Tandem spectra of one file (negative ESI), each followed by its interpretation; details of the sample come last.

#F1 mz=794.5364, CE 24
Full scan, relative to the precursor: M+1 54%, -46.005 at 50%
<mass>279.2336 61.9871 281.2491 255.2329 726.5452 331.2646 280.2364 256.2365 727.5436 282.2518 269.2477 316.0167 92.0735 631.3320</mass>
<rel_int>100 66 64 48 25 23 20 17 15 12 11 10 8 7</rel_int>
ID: Best ion formula, uncertain: C42H78NNaO9P-. Another ion of the same compound would help confirm this. Confidence 0.81. It comes off at 14.7 min.
Assigned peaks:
  255.2329: C16H31O2-
  279.2336: C18H31O2-
  281.2491: C18H33O2-
  331.2646: C22H35O2-

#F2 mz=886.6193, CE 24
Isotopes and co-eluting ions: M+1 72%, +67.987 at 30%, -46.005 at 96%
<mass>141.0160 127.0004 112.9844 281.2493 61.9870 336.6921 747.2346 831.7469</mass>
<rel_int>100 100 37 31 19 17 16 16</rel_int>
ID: Best ion formula, uncertain: C48H89NO11P-. Another ion of the same compound would help confirm this. Some main peaks are unassigned, so the spectrum may be mixed. It comes off at 15.1 min.

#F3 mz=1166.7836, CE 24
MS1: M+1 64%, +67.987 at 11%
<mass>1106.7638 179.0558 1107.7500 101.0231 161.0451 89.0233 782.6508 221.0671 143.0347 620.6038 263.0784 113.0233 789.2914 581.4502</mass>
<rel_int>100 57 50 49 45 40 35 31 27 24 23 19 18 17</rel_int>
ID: Composition C60H112NO20-; not identified further. It comes off at 14.6 min.

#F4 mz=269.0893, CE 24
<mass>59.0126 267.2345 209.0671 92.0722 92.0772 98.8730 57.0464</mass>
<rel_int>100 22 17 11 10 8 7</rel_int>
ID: Not annotated. The spectrum may be mixed. It comes off at 14.8 min.

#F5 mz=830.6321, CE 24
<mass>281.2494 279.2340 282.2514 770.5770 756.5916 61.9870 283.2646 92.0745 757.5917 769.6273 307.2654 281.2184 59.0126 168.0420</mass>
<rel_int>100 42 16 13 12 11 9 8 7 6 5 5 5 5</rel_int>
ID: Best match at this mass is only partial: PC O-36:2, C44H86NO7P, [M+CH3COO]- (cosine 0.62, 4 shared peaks). The spectrum may be mixed. It comes off at 15.2 min.

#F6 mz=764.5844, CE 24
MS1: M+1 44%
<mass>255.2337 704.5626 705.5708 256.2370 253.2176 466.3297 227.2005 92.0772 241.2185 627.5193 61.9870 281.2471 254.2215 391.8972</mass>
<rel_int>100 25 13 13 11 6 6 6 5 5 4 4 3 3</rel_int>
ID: Ion C41H83NO9P-, likely [M+HCOO]- of C40H82NO7P; structure open. Likely class: Glycerophospholipids. Confidence 0.93. It comes off at 15.2 min.
Assigned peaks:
  241.2185: C15H29O2-
  253.2176: C16H29O2-
  255.2337: C16H31O2-
  704.5626: C39H79NO7P- loss of C2H4O2

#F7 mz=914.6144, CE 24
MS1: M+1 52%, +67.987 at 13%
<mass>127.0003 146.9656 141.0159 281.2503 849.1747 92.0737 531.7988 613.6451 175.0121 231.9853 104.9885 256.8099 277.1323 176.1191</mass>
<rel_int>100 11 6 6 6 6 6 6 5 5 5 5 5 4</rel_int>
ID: Best ion formula, uncertain: C47H90NNaO12P-. Another ion of the same compound would help confirm this. It comes off at 15.1 min.

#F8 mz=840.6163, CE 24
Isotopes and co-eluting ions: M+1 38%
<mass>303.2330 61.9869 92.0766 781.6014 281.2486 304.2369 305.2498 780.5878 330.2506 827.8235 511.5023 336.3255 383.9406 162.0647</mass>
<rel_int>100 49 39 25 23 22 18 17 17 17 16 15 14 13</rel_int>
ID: Best ion formula, uncertain: C47H87NO9P-. Confidence 0.71. It comes off at 14.8 min.
Assigned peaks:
  281.2486: C18H33O2-
  303.2330: C20H31O2-
  305.2498: C20H33O2-
  781.6014: C45H84NO7P-•

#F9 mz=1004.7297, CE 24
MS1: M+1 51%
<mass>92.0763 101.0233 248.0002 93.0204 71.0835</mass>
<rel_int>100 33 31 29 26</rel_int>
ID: Best ion formula, uncertain: C54H102NO15-. Some main peaks are unassigned, so the spectrum may be mixed. It comes off at 15.1 min.

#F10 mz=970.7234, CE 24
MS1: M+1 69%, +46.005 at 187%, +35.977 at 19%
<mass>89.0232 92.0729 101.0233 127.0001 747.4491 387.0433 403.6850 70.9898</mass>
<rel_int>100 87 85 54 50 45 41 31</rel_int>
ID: Best ion formula, uncertain: C54H100NO13-. It comes off at 14.8 min.

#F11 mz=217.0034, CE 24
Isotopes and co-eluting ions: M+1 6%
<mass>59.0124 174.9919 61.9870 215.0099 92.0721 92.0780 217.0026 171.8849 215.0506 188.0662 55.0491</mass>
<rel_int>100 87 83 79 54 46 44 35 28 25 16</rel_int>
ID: Precursor loses C2H2O to 174.9919. It comes off at 15.0 min.

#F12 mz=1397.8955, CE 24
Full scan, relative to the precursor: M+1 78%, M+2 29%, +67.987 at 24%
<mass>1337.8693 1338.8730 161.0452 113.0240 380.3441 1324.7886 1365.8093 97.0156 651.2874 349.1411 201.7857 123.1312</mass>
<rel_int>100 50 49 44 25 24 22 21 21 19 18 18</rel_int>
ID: Best ion formula, uncertain: C70H129N2O25-. Another ion of the same compound would help confirm this. Confidence 0.66. It comes off at 15.3 min.
Assigned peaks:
  113.0240: C5H5O3-
  161.0452: C6H9O5-
  349.1411: C17H21N2O6-
  1337.8693: C68H125N2O23- loss of C2H4O2

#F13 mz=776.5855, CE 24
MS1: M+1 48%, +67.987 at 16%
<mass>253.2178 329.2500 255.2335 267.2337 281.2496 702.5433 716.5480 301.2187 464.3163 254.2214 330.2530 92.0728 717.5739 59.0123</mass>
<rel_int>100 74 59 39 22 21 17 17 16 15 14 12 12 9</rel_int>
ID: Best ion formula, uncertain: C42H83NO9P-. Likely class: Glycerophospholipids. Confidence 0.82. It comes off at 14.8 min.
Assigned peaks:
  92.0728: C3H10NO2-
  253.2178: C16H29O2-
  255.2335: C16H31O2-
  267.2337: C17H31O2-
  281.2496: C18H33O2-
  301.2187: C20H29O2-
  329.2500: C22H33O2-
  464.3163: C23H47NO6P-

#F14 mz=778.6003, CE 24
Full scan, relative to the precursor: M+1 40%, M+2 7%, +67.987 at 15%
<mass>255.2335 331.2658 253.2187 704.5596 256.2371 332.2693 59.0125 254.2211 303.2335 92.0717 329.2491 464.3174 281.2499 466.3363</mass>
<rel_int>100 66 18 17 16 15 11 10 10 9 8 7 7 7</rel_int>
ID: Probably PC O-32:0, C40H82NO7P, as [M+CH3COO]-. Confidence 0.76. It comes off at 15.2 min.
Assigned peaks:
  92.0717: C3H10NO2-
  253.2187: C16H29O2-
  255.2335: C16H31O2-
  281.2499: C18H33O2-
  303.2335: C20H31O2-
  329.2491: C22H33O2-
  331.2658: C22H35O2-
  704.5596: C39H79NO7P- loss of C3H6O2

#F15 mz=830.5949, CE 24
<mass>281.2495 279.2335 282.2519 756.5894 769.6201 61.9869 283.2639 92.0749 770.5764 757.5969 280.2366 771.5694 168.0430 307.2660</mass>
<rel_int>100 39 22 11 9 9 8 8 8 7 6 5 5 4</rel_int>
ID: Ion C45H85NO10P-, likely [M+HCOO]- of C44H84NO8P; structure open. Confidence 0.89. The spectrum may be mixed. It comes off at 15.2 min.
Assigned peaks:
  168.0430: C4H11NO4P-
  279.2335: C18H31O2-
  281.2495: C18H33O2-
  283.2639: C18H35O2-

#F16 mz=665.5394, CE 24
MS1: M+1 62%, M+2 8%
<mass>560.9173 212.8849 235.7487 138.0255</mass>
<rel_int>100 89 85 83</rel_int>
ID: Likely inorganic or metal-containing ion. Confidence 0.65. It comes off at 14.9 min.

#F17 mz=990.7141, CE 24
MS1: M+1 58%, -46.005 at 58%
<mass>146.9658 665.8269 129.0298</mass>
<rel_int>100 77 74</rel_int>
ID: Best ion formula, uncertain: C53H100NO15-. A better scan would help confirm this. Some main peaks are unassigned, so the spectrum may be mixed. It comes off at 15.1 min.

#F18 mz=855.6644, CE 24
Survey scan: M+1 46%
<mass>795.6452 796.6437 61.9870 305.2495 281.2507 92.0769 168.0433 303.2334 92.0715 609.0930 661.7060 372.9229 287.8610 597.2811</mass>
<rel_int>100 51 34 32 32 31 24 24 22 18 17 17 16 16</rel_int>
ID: Best ion formula, uncertain: C48H92N2O8P-. A better scan would help confirm this. It comes off at 15.2 min.

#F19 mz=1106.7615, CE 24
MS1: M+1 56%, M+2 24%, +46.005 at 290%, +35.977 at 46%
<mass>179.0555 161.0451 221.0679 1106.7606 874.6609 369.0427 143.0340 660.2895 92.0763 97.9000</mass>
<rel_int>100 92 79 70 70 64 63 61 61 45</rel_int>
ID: Tentatively iGb3Cer d18:1/22:0, CCCCCCCCCCCCCC=CC(O)C(COC1OC(CO)C(OC2OC(CO)C(O)C(OC3OC(CO)C(O)C(O)C3O)C2O)C(O)C1O)NC(=O)CCCCCCCCCCCCCCCCCCCCC or a related isomer (C58H109NO18, [M-H]-). It comes off at 14.7 min.

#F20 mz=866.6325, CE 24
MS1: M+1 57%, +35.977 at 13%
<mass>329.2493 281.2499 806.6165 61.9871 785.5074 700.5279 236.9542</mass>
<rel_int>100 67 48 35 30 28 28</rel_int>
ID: Best ion formula, uncertain: C49H89NO9P-. A better scan would help confirm this. It comes off at 14.7 min.

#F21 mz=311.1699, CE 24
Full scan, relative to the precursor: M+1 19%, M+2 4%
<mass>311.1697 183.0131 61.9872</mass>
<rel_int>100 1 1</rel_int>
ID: Best ion formula, uncertain: C17H27O3S-. A better scan would help confirm this. Confidence 0.82. It comes off at 15.0 min.
Assigned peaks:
  183.0131: C8H7O3S- loss of C9H20
  311.1697: C17H27O3S- precursor

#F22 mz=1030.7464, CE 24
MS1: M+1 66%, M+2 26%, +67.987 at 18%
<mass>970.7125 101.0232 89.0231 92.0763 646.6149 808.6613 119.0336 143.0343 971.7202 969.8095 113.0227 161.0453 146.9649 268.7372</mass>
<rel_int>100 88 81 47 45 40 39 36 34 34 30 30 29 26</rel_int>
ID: Composition C56H104NO15-; not identified further. It comes off at 14.8 min.

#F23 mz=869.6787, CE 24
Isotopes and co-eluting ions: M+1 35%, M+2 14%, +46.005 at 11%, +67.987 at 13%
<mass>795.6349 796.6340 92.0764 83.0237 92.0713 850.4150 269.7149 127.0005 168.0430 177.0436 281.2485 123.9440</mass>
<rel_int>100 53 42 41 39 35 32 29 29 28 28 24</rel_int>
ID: Composition C49H94N2O8P-; not identified further. It comes off at 15.2 min.

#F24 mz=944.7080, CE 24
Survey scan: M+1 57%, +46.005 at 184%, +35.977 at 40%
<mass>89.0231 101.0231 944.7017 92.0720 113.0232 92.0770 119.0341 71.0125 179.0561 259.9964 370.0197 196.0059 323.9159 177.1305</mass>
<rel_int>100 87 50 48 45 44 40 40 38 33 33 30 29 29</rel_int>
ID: Composition C52H98NO13-; not identified further. It comes off at 15.0 min.

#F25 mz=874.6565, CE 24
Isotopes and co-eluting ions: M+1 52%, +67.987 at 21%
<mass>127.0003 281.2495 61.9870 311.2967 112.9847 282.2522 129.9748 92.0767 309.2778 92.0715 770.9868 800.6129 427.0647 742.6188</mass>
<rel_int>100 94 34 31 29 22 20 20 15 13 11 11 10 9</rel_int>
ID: Composition C48H93NO10P-; not identified further. It comes off at 15.2 min.

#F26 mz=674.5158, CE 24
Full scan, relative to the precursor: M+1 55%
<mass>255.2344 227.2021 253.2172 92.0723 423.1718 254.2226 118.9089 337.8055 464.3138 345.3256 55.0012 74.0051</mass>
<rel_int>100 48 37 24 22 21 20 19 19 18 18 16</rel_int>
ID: Probably PE O-32:1, C37H74NO7P, as [M-H]-. Confidence 0.72. It comes off at 14.7 min.
Assigned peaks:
  92.0723: C3H10NO2-
  227.2021: C14H27O2-
  253.2172: C16H29O2-
  255.2344: C16H31O2-

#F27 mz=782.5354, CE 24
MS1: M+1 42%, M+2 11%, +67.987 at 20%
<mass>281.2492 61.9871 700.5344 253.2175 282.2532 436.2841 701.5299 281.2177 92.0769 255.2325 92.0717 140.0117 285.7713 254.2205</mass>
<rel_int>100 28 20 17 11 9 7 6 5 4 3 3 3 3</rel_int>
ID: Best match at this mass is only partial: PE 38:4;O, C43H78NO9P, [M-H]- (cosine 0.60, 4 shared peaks). It comes off at 14.7 min.

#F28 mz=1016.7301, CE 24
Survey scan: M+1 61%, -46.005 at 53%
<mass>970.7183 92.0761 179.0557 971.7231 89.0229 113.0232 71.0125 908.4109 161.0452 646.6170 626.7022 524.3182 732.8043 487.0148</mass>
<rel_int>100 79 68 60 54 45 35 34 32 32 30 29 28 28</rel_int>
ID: Best ion formula, uncertain: C55H102NO15-. It comes off at 14.8 min.

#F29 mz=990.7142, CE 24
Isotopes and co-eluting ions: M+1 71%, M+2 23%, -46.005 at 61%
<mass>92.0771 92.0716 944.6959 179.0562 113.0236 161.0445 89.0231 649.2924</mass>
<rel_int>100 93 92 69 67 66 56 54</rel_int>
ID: Best ion formula, uncertain: C53H100NO15-. It comes off at 14.9 min.

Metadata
Sample origin: Homo sapiens
Instrument: Thermo Q Exactive Orbitrap
Material: cultured cells
Strain: THP1
Genotype: IFITM3 overexpression
Sample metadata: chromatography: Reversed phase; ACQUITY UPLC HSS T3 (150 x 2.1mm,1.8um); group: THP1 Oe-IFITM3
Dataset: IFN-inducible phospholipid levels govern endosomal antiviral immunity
